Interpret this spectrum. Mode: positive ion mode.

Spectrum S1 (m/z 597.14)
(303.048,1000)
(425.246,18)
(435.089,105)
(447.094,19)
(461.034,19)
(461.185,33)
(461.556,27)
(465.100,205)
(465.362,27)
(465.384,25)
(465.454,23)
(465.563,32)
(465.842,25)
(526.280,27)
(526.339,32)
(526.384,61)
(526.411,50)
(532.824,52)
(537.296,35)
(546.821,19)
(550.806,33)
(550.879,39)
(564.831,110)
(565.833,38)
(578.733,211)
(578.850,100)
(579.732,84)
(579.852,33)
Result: No confident match or formula.

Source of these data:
Mass spectrometer: LTQ Orbitrap
Run type: standard
Extract: 75% methanol with 0.1% formic acid
Material: polyphenol standard compound
Project: MSn study of polyphenol standards
Accession: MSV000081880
